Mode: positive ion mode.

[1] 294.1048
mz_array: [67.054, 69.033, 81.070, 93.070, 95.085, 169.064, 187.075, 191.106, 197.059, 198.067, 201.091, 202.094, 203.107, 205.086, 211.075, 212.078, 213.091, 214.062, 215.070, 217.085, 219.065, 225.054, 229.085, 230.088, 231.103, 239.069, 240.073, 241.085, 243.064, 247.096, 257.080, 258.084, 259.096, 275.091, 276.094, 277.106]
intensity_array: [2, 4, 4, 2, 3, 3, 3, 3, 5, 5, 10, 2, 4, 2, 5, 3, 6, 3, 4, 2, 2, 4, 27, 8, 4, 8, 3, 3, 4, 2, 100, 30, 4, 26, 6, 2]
[M+H]+ of C15H16O6; a weak lead is Altenuene, COc1cc(O)c2c(c1)C1=CC(O)C(O)CC1(C)OC2=O or something close to it. What was isolated is the M+1 isotope of that ion. Observed at 0.8 min.

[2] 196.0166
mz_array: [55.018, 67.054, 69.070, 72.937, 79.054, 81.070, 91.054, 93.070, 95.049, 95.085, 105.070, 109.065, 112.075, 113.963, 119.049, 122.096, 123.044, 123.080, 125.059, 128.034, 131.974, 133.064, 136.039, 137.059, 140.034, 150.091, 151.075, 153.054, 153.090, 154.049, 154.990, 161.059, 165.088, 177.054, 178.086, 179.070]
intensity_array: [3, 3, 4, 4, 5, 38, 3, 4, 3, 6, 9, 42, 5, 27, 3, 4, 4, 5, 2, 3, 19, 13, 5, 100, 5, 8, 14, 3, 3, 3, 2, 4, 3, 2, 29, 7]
No confident match or formula. Observed at 0.7 min.

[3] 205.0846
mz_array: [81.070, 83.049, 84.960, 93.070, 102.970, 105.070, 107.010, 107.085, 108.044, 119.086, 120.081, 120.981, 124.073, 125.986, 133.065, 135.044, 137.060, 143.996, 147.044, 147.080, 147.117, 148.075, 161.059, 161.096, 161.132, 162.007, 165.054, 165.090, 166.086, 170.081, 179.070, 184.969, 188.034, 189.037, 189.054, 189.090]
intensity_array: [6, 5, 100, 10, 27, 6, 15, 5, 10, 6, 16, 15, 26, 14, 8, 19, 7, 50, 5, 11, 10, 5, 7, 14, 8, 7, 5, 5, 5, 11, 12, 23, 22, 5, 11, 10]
Precursor loses CO2 to 161.096. Fragments with one fitting formula: 119.086 C9H11+, 105.070 C8H9+, 93.070 C7H9+, 81.070 C6H9+. Observed at 0.8 min.

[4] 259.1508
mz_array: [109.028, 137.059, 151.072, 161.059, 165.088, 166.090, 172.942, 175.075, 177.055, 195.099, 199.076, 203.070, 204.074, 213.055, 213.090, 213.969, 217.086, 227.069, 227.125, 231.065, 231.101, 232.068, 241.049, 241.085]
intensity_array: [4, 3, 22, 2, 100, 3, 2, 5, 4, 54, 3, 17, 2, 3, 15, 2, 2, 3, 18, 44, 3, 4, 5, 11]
label: [null, null, null, null, "C6H9N6+ (loss of C3H10O3)", null, null, null, null, "C7H11N6O+ (loss of C2H8O2)", null, null, null, null, null, null, null, null, "C8H15N6O2+ (loss of CH4O)", null, null, null, null, null]
Ion C9H19N6O3+, likely [M+H]+ of C9H18N6O3; structure open. This scan alone may not settle the call. Observed at 1.5 min.
Possible structures for C9H18N6O3 [M+H]+ (probability): 0.27 COCNc1nc(NCOC)nc(NCOC)n1; 0.07 COCNc1nc(N)nc(N(COC)COC)n1; 0.05 4-N,5-N,6-N-tris(methoxymethyl)triazine-4,5,6-triamine, COCNc1nnnc(NCOC)c1NCOC; 0.61 other

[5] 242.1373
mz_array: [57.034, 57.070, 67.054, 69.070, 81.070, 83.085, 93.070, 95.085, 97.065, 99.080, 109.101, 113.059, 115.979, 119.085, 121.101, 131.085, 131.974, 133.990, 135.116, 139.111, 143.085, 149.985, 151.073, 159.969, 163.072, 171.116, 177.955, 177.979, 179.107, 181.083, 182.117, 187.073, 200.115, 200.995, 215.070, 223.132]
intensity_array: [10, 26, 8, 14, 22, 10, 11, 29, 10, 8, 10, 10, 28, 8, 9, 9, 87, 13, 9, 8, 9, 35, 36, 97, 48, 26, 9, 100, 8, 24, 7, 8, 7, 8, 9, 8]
Ion C12H20NO4+, likely [M+NH4]+ of C12H16O4; structure open. Much of the strong signal is not assigned to this ion. Observed at 1.4 min.

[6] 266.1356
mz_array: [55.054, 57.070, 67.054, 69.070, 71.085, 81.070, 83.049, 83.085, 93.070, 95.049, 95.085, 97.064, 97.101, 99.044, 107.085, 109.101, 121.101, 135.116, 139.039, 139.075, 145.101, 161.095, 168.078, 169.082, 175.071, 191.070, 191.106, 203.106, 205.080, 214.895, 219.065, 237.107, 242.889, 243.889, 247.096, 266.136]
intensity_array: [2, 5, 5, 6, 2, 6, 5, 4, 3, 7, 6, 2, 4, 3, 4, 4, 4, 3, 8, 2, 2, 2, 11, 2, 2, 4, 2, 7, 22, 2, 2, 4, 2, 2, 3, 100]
label: ["C4H7+", "C4H9+", "C5H7+", "C5H9+", "C5H11+", "C6H9+", "C5H7O+", "C6H11+", "C7H9+", "C6H7O+", "C7H11+", "C6H9O+", "C7H13+", "C5H7O2+", "C8H11+", "C8H13+", "C9H13+", "C10H15+", "C7H7O3+", "C8H11O2+", "C11H13+", "C11H13O+", null, null, null, null, "C12H15O2+ (loss of H6NNaO2)", null, null, null, null, null, null, null, null, "C12H21NNaO4+ (precursor)"]
Ion C12H21NNaO4+, likely [M+Na]+ of C12H21NO4; structure open. This ion alone may not settle the call. Observed at 1.3 min.

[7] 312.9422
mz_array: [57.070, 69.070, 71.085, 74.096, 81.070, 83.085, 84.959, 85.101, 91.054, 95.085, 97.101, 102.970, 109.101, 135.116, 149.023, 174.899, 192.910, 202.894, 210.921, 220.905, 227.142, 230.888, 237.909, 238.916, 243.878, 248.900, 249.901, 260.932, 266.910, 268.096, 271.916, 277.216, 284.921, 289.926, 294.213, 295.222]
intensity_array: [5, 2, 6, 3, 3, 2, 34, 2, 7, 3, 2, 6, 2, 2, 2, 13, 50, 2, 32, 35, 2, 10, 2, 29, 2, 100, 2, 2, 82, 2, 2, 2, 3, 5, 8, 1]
Likely inorganic or metal-containing ion. Observed at 0.9 min.

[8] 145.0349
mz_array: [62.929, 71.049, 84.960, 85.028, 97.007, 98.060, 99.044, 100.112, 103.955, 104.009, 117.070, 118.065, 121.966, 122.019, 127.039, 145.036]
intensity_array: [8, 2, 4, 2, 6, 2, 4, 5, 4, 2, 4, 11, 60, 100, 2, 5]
Unassigned. Observed at 1.5 min.

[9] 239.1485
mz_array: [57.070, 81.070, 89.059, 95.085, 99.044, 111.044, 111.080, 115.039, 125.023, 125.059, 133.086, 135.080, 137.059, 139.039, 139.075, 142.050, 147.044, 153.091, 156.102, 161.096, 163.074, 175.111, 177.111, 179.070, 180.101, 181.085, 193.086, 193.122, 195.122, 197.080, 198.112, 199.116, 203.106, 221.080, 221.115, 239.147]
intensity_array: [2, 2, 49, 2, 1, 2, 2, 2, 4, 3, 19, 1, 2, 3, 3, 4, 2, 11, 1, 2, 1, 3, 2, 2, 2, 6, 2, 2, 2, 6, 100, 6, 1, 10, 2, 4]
Best ion formula, uncertain: C10H23O6+. Much of the strong signal is not assigned to this ion. Observed at 0.9 min.

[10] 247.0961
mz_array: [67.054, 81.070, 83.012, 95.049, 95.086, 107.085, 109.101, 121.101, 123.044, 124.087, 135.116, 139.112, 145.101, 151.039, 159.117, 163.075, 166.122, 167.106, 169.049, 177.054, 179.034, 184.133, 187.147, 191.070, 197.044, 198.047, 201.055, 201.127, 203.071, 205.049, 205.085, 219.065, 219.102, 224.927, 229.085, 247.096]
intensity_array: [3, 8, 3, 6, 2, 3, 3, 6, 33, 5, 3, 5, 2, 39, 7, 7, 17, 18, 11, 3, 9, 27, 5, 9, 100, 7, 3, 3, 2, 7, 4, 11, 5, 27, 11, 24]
Ion C14H15O4+, likely [M+H]+ of C14H14O4; structure open. Observed at 1.3 min.

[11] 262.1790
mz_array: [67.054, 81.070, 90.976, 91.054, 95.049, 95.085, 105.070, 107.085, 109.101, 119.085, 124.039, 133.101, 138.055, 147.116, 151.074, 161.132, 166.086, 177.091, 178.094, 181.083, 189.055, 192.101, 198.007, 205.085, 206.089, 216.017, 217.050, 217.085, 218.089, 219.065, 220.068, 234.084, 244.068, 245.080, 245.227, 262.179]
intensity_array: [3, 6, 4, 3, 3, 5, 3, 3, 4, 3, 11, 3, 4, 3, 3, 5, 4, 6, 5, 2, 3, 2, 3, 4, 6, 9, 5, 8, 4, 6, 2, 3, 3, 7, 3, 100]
The ion is C16H24NO2+. This scan alone may not settle the call. Observed at 0.8 min.

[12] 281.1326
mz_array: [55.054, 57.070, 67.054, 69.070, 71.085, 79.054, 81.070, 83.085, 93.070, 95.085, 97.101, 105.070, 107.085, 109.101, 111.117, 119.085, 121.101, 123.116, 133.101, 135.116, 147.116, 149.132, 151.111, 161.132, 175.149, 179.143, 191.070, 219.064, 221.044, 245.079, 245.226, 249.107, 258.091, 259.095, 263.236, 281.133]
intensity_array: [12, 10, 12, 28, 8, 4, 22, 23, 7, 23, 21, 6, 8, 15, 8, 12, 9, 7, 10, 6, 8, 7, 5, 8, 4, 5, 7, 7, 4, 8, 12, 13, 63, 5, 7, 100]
label: ["C4H7+", "C4H9+", "C5H7+", "C5H9+", "C5H11+", null, null, null, null, null, null, null, null, null, null, null, null, null, null, null, null, null, null, null, null, null, null, null, null, null, null, "C8H14N6NaO2+ (loss of CH4O)", null, null, null, "C9H18N6NaO3+ (precursor)"]
Ion C9H18N6NaO3+, likely [M+Na]+ of C9H18N6O3; structure open. This ion alone may not settle the call. Observed at 1.5 min.

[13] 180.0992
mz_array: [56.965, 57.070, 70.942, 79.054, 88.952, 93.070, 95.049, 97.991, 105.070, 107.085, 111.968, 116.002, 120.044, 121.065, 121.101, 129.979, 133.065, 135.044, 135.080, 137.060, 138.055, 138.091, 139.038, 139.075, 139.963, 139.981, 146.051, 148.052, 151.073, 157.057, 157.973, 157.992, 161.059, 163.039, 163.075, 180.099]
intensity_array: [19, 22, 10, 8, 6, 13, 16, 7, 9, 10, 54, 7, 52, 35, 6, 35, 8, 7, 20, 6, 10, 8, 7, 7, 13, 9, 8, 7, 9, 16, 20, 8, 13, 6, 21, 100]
Best ion formula, uncertain: C8H15NNaO2+. This ion alone may not settle the call. Much of the strong signal is not assigned to this ion. Observed at 1.5 min.

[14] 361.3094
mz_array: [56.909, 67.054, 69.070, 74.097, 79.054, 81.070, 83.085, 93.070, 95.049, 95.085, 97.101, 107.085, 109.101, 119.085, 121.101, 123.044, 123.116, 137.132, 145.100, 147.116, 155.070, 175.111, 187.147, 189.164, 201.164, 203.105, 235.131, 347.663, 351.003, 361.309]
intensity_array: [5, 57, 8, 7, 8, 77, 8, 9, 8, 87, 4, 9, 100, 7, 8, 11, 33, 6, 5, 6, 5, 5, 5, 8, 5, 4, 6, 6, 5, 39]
label: [null, "C5H7+", "C5H9+", null, "C6H7+", "C6H9+", "C6H11+", "C7H9+", "C6H7O+", "C7H11+", "C7H13+", "C8H11+", "C8H13+", "C9H11+", "C9H13+", "C7H7O2+", "C9H15+", "C10H17+", "C11H13+", "C11H15+", null, "C12H15O+", "C14H19+", "C14H21+", "C15H21+", null, null, null, null, "C24H41O2+ (precursor)"]
Tentatively the lipid FA 24:4 (C24H40O2, [M+H]+). Observed at 0.7 min.

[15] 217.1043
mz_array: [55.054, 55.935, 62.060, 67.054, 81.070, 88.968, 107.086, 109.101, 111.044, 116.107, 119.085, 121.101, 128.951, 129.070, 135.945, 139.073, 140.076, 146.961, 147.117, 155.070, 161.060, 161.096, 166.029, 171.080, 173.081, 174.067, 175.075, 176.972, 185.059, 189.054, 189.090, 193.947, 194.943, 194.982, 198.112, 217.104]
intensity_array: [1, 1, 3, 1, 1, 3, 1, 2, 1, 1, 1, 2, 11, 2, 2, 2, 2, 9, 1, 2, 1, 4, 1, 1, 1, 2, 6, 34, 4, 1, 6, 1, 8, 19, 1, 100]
Likely inorganic or metal-containing ion. Observed at 0.6 min.

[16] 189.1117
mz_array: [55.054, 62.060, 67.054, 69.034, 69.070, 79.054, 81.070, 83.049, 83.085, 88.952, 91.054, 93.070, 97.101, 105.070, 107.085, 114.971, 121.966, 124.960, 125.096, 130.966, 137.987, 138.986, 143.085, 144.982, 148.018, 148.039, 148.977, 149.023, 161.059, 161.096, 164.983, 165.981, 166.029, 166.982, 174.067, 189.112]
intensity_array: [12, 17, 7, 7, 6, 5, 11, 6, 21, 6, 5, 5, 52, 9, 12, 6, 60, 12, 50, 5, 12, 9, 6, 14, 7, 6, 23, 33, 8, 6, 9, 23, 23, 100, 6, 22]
Ion C9H17O4+, likely [M+H]+ of C9H16O4; structure open. Much of the strong signal is not assigned to this ion. Observed at 0.8 min.

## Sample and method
Instrument: Q Exactive
Run type: standard
Material: altertoxin II
Extract: ethyl acetate
Method: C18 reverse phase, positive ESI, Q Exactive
Dataset: Chemical and Genetic Fungal Diversity
Repository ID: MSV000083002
